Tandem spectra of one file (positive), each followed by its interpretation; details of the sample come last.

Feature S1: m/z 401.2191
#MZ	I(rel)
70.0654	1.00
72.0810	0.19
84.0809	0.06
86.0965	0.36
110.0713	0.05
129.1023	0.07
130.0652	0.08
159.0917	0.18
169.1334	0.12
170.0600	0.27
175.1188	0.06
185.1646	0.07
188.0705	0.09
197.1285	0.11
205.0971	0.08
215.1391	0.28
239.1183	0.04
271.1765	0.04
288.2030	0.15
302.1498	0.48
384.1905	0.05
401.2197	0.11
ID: Tentatively CC(C)C(N)C(=O)N1CCCC1C(=O)NC(Cc1c[nH]c2ccccc12)C(=O)O or a related isomer (C21H28N4O4, [M+H]+). Likely class: Carboxylic acids and derivatives. (p = 0.67). Retention time: 180 s.
Chance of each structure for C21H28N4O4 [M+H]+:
  CC(C)C(N)C(=O)N1CCCC1C(=O)NC(Cc1c[nH]c2ccccc12)C(=O)O: 67%
  not listed: 33%
Peak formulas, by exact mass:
  401.2197: C21H29N4O4+ (precursor)
  384.1905: C21H26N3O4+ loss of NH3
  302.1498: C16H20N3O3+ loss of C5H9NO
  215.1391: C10H19N2O3+
  205.0971: C11H13N2O2+
  197.1285: C10H17N2O2+
  188.0705: C11H10NO2+
  185.1646: C10H21N2O+
  175.1188: C6H15N4O2+
  170.0600: C11H8NO+
  169.1334: C9H17N2O+
  159.0917: C10H11N2+
  130.0652: C9H8N+
  129.1023: C6H13N2O+
  110.0713: C5H8N3+
  86.0965: C5H12N+
  84.0809: C5H10N+
  72.0810: C4H10N+
  70.0654: C4H8N+

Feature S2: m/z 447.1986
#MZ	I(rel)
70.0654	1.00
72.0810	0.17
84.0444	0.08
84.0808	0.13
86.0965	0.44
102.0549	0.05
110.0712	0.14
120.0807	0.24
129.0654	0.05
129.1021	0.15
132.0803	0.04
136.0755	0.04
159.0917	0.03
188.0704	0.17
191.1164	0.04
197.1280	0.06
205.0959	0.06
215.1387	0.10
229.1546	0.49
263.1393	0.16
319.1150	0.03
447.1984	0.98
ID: Tentative formulas, best first: C20H27N6O6+ (score 0.72, explains 100%); C19H31N2O10+ (score 0.16, explains 89%). The first would be C20H26N6O6 as [M+H]+. Under C20H27N6O6+: assigned ions: 263.1393 C14H19N2O3+, 229.1546 C11H21N2O3+, 215.1387 C10H19N2O3+, 197.1280 C10H17N2O2+, 188.0704 C11H10NO2+, 136.0755 C8H10NO+, 132.0803 C9H10N+, 129.1021 C6H13N2O+, 129.0654 C5H9N2O2+, 120.0807 C8H10N+, 110.0712 C5H8N3+, 102.0549 C4H8NO2+, 86.0965 C5H12N+, 84.0808 C5H10N+, 84.0444 C4H6NO+, 72.0810 C4H10N+, 70.0654 C4H8N+. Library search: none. Retention time: 181 s.

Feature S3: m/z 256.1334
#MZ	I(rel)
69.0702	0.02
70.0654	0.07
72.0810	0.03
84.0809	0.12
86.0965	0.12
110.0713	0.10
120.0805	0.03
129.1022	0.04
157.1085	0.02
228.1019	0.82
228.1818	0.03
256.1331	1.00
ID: Likely formula C16H17NO2 ([M+H]+, ion C16H18NO2+). (p = 0.81). Retention time: 181 s.
Peak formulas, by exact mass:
  256.1331: C16H18NO2+ (precursor)
  228.1019: C14H14NO2+ loss of C2H4
  86.0965: C5H12N+
  84.0809: C5H10N+
  70.0654: C4H8N+

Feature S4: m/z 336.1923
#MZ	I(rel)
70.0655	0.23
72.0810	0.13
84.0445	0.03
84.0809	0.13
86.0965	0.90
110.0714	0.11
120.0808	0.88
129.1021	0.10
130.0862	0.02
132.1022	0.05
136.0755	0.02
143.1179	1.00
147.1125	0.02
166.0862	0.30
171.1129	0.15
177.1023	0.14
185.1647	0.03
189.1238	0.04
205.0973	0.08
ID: Tentatively Gly-Leu-Phe, CC(C)CC(NC(=O)CN)C(=O)NC(Cc1ccccc1)C(=O)O or a related isomer (C17H25N3O4, [M+H]+). (p = 0.51). Retention time: 183 s.
Chance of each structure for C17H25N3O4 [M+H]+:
  Gly-Leu-Phe, CC(C)CC(NC(=O)CN)C(=O)NC(Cc1ccccc1)C(=O)O: 21%
  Gly-Phe-Leu, CC(C)CC(NC(=O)C(Cc1ccccc1)NC(=O)CN)C(=O)O: 5%
  Gly-Phe-Ile, CCC(C)C(NC(=O)C(Cc1ccccc1)NC(=O)CN)C(=O)O: 5%
  Gly-Ile-Phe, CCC(C)C(NC(=O)CN)C(=O)NC(Cc1ccccc1)C(=O)O: 5%
  not listed: 64%
Peak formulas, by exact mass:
  205.0973: C11H13N2O2+
  189.1238: C8H17N2O3+
  177.1023: C10H13N2O+
  171.1129: C8H15N2O2+
  166.0862: C9H12NO2+
  143.1179: C7H15N2O+
  132.1022: C6H14NO2+
  129.1021: C6H13N2O+
  120.0808: C8H10N+
  110.0714: C5H8N3+
  86.0965: C5H12N+
  84.0809: C5H10N+
  72.0810: C4H10N+
  70.0655: C4H8N+

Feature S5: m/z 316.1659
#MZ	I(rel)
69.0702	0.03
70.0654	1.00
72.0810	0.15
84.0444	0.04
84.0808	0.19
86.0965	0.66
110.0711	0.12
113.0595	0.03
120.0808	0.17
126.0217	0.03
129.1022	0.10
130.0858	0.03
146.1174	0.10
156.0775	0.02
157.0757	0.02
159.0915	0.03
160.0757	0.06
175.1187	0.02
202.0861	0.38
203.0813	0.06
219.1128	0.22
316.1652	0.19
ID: Tentative formulas, best first: C17H22N3O3+ (score 0.89, explains 98%). The first would be C17H21N3O3 as [M+H]+. Under C17H22N3O3+: assigned ions: 219.1128 C12H15N2O2+, 203.0813 C11H11N2O2+, 202.0861 C12H12NO2+, 160.0757 C10H10NO+, 146.1174 C7H16NO2+, 129.1022 C6H13N2O+, 120.0808 C8H10N+, 110.0711 C5H8N3+, 86.0965 C5H12N+, 84.0808 C5H10N+, 72.0810 C4H10N+, 70.0654 C4H8N+. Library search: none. Retention time: 184 s.

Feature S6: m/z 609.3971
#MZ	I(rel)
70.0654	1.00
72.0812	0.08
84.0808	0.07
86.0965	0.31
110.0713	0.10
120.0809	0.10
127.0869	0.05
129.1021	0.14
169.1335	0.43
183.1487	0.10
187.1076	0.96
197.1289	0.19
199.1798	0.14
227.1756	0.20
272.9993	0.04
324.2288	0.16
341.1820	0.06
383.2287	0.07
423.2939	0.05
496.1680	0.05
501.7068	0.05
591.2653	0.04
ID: Tentatively CCC(C)C(N)C(=O)NC(CC(C)C)C(=O)N1CCCC1C(=O)NC(C(=O)N1CCCC1C(=O)NC(C)C(=O)O)C(C)C or a related isomer (C30H52N6O7, [M+H]+). (p = 0.52). Retention time: 184 s.
Chance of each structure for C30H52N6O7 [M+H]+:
  CCC(C)C(N)C(=O)NC(CC(C)C)C(=O)N1CCCC1C(=O)NC(C(=O)N1CCCC1C(=O)NC(C)C(=O)O)C(C)C: 17%
  CC(C)CC(N)C(=O)NC(CC(C)C)C(=O)N1CCCC1C(=O)NC(C(=O)N1CCCC1C(=O)NC(C)C(=O)O)C(C)C (in silico): 3%
  not listed: 80%
Peak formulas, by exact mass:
  383.2287: C18H31N4O5+
  341.1820: C15H25N4O5+
  324.2288: C17H30N3O3+
  227.1756: C12H23N2O2+
  199.1798: C11H23N2O+
  197.1289: C10H17N2O2+
  187.1076: C8H15N2O3+
  183.1487: C10H19N2O+
  169.1335: C9H17N2O+
  129.1021: C6H13N2O+
  127.0869: C6H11N2O+
  120.0809: C8H10N+
  110.0713: C5H8N3+
  86.0965: C5H12N+
  84.0808: C5H10N+
  72.0812: C4H10N+
  70.0654: C4H8N+

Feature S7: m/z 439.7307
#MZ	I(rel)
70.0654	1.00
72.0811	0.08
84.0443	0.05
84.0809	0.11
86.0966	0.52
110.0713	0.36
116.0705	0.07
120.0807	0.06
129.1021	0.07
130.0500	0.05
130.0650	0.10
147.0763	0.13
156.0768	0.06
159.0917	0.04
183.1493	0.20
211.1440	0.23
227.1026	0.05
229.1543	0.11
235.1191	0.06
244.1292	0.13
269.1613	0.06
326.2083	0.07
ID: Low-mass fragments fit 156.0768 C6H10N3O2+, 147.0763 C5H11N2O3+, 130.0650 C9H8N+, 129.1021 C6H13N2O+, 120.0807 C8H10N+, 116.0705 C5H10NO2+, 110.0713 C5H8N3+, 86.0966 C5H12N+, 84.0809 C5H10N+, 72.0811 C4H10N+, 70.0654 C4H8N+. No formula scored well. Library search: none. Retention time: 186 s.

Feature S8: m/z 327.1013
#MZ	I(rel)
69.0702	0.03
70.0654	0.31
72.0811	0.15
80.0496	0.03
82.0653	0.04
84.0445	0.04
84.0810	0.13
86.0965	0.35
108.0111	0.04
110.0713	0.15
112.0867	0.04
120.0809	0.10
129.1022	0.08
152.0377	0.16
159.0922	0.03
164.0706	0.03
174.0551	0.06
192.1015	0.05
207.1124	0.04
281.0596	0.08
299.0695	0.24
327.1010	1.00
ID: Precursor loses C2H4 to 299.0695, C2H6O to 281.0596. Low-mass fragments fit 159.0922 C10H11N2+, 129.1022 C6H13N2O+, 120.0809 C8H10N+, 112.0867 C5H10N3+, 110.0713 C5H8N3+, 86.0965 C5H12N+, 84.0810 C5H10N+, 84.0445 C4H6NO+, 82.0653 C5H8N+, 80.0496 C5H6N+, 72.0811 C4H10N+, 70.0654 C4H8N+, 69.0702 C5H9+. Tentative formulas, best first: C14H19N2O5S+ (score 0.23, explains 90%). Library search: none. Retention time: 187 s.

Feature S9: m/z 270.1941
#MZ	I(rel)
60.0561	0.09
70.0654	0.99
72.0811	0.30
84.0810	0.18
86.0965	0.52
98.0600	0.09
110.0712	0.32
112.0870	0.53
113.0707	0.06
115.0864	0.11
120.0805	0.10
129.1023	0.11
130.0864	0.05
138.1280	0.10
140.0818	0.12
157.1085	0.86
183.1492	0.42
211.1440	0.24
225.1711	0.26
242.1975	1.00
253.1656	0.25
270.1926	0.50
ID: Low-mass fragments fit 157.1085 C6H13N4O+, 140.0818 C6H10N3O+, 138.1280 C9H16N+, 129.1023 C6H13N2O+, 120.0805 C8H10N+, 115.0864 C5H11N2O+, 113.0707 C5H9N2O+, 112.0870 C5H10N3+, 110.0712 C5H8N3+, 86.0965 C5H12N+, 84.0810 C5H10N+, 72.0811 C4H10N+, 70.0654 C4H8N+. No formula scored well. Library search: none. Retention time: 187 s.

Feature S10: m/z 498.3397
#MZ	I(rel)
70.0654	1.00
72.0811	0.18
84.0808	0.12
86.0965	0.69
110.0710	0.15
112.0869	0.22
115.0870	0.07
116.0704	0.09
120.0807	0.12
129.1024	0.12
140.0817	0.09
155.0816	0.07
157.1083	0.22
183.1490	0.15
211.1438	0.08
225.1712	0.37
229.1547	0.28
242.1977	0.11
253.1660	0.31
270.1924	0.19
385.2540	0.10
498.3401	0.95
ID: Likely formula C23H43N7O5 ([M+H]+, ion C23H44N7O5+). (p = 0.88). Retention time: 188 s.
Chance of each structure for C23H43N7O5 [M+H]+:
  CCC(C)C(NC(=O)C(N)CCCNC(=N)N)C(=O)NC(C(=O)N1CCCC1C(=O)O)C(C)CC (in silico): 4%
  CCC(C)C(NC(=O)C(N)CCCNC(=N)N)C(=O)NC(CC(C)C)C(=O)N1CCCC1C(=O)O (in silico): 3%
  CCC(C)C(NC(=O)C(CC(C)C)NC(=O)C(N)CCCNC(=N)N)C(=O)N1CCCC1C(=O)O (in silico): 3%
  not listed: 90%
Peak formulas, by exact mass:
  498.3401: C23H44N7O5+ (precursor)
  270.1924: C12H24N5O2+
  253.1660: C12H21N4O2+
  242.1977: C11H24N5O+
  229.1547: C11H21N2O3+
  225.1712: C11H21N4O+
  211.1438: C11H19N2O2+
  183.1490: C10H19N2O+
  157.1083: C6H13N4O+
  155.0816: C7H11N2O2+
  140.0817: C6H10N3O+
  129.1024: C6H13N2O+
  120.0807: C8H10N+
  116.0704: C5H10NO2+
  115.0870: C5H11N2O+
  112.0869: C5H10N3+
  110.0710: C5H8N3+
  86.0965: C5H12N+
  84.0808: C5H10N+
  72.0811: C4H10N+
  70.0654: C4H8N+

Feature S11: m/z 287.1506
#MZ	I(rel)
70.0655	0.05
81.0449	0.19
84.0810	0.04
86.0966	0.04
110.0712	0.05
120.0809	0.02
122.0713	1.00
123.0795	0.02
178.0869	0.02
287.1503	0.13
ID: Tentative formulas, best first: C15H19N4O2+ (score 0.87, explains 95%). The first would be C15H18N4O2 as [M+H]+. Under C15H19N4O2+: fragment formulas: 122.0713 C6H8N3+, 110.0712 C5H8N3+, 86.0966 C5H12N+, 81.0449 C4H5N2+, 70.0655 C4H8N+. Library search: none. Retention time: 188 s.

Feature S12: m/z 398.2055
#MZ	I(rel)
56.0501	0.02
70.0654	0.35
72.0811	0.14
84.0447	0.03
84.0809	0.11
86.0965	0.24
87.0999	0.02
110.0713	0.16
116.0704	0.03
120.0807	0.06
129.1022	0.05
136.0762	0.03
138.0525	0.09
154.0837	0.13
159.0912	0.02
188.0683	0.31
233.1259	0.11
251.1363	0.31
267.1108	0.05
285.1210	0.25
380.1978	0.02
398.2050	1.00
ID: Low-mass fragments fit 159.0912 C10H11N2+, 136.0762 C8H10NO+, 129.1022 C6H13N2O+, 120.0807 C8H10N+, 116.0704 C5H10NO2+, 110.0713 C5H8N3+, 86.0965 C5H12N+, 84.0809 C5H10N+, 84.0447 C4H6NO+, 72.0811 C4H10N+, 70.0654 C4H8N+. No formula scored well. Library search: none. Retention time: 188 s.

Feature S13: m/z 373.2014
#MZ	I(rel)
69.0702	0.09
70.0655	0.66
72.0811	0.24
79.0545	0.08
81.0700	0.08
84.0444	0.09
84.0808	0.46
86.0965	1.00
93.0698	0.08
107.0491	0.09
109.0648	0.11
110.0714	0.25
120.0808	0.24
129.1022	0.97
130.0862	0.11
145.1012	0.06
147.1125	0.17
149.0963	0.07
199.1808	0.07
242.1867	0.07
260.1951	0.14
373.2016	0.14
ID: Tentative formulas, best first: C15H29N6O3S+ (score 0.73, explains 100%). The first would be C15H28N6O3S as [M+H]+. Under C15H29N6O3S+: fragments: 242.1867 C12H24N3O2+, 199.1808 C11H23N2O+, 149.0963 C10H13O+, 147.1125 C6H15N2O2+, 145.1012 C11H13+, 130.0862 C6H12NO2+, 129.1022 C6H13N2O+, 120.0808 C8H10N+, 110.0714 C5H8N3+, 109.0648 C7H9O+, 107.0491 C7H7O+, 93.0698 C7H9+, 86.0965 C5H12N+, 84.0808 C5H10N+, 84.0444 C4H6NO+, 81.0700 C6H9+, 79.0545 C6H7+, 72.0811 C4H10N+, 70.0655 C4H8N+, 69.0702 C5H9+. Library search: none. Retention time: 189 s.

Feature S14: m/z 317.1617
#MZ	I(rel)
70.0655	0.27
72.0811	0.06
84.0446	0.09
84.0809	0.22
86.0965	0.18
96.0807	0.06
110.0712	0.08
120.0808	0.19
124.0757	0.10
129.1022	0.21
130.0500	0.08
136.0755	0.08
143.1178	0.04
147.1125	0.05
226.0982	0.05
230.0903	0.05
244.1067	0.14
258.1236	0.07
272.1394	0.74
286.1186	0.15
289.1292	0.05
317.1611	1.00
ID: Precursor loses CH5N to 286.1186, CH3NO to 272.1394. Low-mass fragments fit 147.1125 C6H15N2O2+, 143.1178 C7H15N2O+, 136.0755 C8H10NO+, 130.0500 C5H8NO3+, 129.1022 C6H13N2O+, 124.0757 C7H10NO+, 120.0808 C8H10N+, 110.0712 C5H8N3+, 96.0807 C6H10N+, 86.0965 C5H12N+, 84.0809 C5H10N+, 84.0446 C4H6NO+, 72.0811 C4H10N+, 70.0655 C4H8N+. Tentative formulas, best first: C16H21N4O3+ (score 0.09, explains 91%). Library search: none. Retention time: 189 s.

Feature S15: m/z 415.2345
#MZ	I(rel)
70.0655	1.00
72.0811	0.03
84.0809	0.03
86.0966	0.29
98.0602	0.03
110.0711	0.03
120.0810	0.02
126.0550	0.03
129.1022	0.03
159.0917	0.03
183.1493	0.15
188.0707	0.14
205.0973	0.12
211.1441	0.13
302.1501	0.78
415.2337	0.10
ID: Tentatively CCC(C)C(N)C(=O)N1CCCC1C(=O)NC(Cc1c[nH]c2ccccc12)C(=O)O or a related isomer (C22H30N4O4, [M+H]+). (p = 0.52). Retention time: 191 s.
Chance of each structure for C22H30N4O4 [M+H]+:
  CC(C)CC(N)C(=O)N1CCCC1C(=O)NC(Cc1c[nH]c2ccccc12)C(=O)O: 17%
  CCC(C)C(N)C(=O)N1CCCC1C(=O)NC(Cc1c[nH]c2ccccc12)C(=O)O: 6%
  not listed: 77%
Peak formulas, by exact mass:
  415.2337: C22H31N4O4+ (precursor)
  302.1501: C16H20N3O3+
  211.1441: C11H19N2O2+
  205.0973: C11H13N2O2+
  188.0707: C11H10NO2+
  183.1493: C10H19N2O+
  86.0966: C5H12N+
  70.0655: C4H8N+

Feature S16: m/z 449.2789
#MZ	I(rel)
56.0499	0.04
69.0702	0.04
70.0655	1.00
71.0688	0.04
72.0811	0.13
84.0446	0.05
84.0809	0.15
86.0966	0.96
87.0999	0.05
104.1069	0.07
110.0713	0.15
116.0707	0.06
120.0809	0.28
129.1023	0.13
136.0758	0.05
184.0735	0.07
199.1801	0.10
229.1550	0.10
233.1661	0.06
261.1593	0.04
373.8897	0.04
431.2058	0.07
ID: Low-mass fragments fit 136.0758 C8H10NO+, 129.1023 C6H13N2O+, 120.0809 C8H10N+, 116.0707 C5H10NO2+, 110.0713 C5H8N3+, 104.1069 C5H14NO+, 86.0966 C5H12N+, 84.0809 C5H10N+, 84.0446 C4H6NO+, 72.0811 C4H10N+, 70.0655 C4H8N+. Tentative formulas, best first: C28H37N2O3+ (score 0.10, explains 81%); C20H41N4O5S+ (score 0.09, explains 87%). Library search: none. Retention time: 192 s.

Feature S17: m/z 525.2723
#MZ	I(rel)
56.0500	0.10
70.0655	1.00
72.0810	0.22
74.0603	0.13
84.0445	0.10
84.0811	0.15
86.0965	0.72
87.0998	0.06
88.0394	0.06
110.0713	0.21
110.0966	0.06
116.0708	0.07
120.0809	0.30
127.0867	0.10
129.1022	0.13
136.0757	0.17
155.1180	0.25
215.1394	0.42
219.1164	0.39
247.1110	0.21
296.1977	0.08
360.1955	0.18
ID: Low-mass fragments fit 155.1180 C8H15N2O+, 136.0757 C8H10NO+, 129.1022 C6H13N2O+, 127.0867 C6H11N2O+, 120.0809 C8H10N+, 116.0708 C5H10NO2+, 110.0966 C7H12N+, 110.0713 C5H8N3+, 88.0394 C3H6NO2+, 86.0965 C5H12N+, 84.0811 C5H10N+, 84.0445 C4H6NO+, 74.0603 C3H8NO+, 72.0810 C4H10N+, 70.0655 C4H8N+, 56.0500 C3H6N+. No formula scored well. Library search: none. Retention time: 193 s.

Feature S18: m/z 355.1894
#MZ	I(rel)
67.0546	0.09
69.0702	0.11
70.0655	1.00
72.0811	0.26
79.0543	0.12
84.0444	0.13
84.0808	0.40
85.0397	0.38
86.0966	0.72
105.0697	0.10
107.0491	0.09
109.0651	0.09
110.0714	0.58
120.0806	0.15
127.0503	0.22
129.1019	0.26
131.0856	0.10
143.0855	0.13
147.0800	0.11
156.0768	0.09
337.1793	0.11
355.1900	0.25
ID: Precursor loses H2O to 337.1793. Low-mass fragments fit 156.0768 C6H10N3O2+, 143.0855 C11H11+, 131.0856 C10H11+, 129.1019 C6H13N2O+, 127.0503 C5H7N2O2+, 120.0806 C8H10N+, 110.0714 C5H8N3+, 109.0651 C7H9O+, 107.0491 C7H7O+, 105.0697 C8H9+, 86.0966 C5H12N+, 85.0397 C3H5N2O+, 84.0808 C5H10N+, 84.0444 C4H6NO+, 79.0543 C6H7+, 72.0811 C4H10N+, 70.0655 C4H8N+, 69.0702 C5H9+, 67.0546 C5H7+. Tentative formulas, best first: C17H28ClN4O2+ (score 0.14, explains 100%). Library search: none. Retention time: 193 s.

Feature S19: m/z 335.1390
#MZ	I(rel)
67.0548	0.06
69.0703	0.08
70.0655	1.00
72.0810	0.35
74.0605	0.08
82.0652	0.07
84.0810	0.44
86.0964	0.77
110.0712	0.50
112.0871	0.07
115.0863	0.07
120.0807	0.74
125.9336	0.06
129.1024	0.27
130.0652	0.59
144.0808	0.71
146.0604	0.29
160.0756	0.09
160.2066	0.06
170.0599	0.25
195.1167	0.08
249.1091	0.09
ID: Best ion formula, uncertain: C20H19N2O3+. (p = 0.72). Retention time: 196 s.
Peak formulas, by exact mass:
  195.1167: C15H15+
  170.0599: C11H8NO+
  160.0756: C10H10NO+
  146.0604: C9H8NO+
  144.0808: C10H10N+
  130.0652: C9H8N+
  120.0807: C8H10N+
  115.0863: C5H11N2O+
  84.0810: C5H10N+
  82.0652: C5H8N+
  74.0605: C3H8NO+
  72.0810: C4H10N+
  70.0655: C4H8N+
  69.0703: C5H9+
  67.0548: C5H7+

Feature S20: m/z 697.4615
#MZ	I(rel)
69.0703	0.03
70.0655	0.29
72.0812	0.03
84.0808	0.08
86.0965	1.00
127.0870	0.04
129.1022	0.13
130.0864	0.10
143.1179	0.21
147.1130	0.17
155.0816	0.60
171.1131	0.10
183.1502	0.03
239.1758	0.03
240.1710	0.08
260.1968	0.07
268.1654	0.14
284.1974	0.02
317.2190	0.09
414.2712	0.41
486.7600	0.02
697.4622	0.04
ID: Low-mass fragments fit 171.1131 C8H15N2O2+, 155.0816 C7H11N2O2+, 147.1130 C6H15N2O2+, 143.1179 C7H15N2O+, 130.0864 C6H12NO2+, 129.1022 C6H13N2O+, 86.0965 C5H12N+, 84.0808 C5H10N+, 70.0655 C4H8N+. No formula scored well. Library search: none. Retention time: 196 s.

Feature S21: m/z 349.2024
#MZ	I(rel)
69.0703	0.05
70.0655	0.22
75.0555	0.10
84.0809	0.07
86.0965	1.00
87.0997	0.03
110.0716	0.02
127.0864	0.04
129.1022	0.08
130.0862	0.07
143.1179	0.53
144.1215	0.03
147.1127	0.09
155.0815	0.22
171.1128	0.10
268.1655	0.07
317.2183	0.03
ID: Low-mass fragments fit 147.1127 C6H15N2O2+, 143.1179 C7H15N2O+, 130.0862 C6H12NO2+, 129.1022 C6H13N2O+, 86.0965 C5H12N+, 84.0809 C5H10N+, 75.0555 C2H7N2O+, 70.0655 C4H8N+, 69.0703 C5H9+. No formula scored well. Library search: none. Retention time: 197 s.

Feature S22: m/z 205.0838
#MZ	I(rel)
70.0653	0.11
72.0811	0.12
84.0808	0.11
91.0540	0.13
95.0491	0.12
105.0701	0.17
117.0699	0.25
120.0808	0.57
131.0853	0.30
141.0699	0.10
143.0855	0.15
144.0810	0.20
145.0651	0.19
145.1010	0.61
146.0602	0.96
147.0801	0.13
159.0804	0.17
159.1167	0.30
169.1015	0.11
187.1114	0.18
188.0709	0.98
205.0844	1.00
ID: Low-mass fragments fit 145.1010 C11H13+, 131.0853 C10H11+, 105.0701 C8H9+, 95.0491 C6H7O+, 91.0540 C7H7+, 84.0808 C5H10N+, 72.0811 C4H10N+, 70.0653 C4H8N+. No formula scored well. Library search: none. Retention time: 198 s.

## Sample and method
Source given for the study: environmental samples
Mass spectrometer: Q Exactive
Sample: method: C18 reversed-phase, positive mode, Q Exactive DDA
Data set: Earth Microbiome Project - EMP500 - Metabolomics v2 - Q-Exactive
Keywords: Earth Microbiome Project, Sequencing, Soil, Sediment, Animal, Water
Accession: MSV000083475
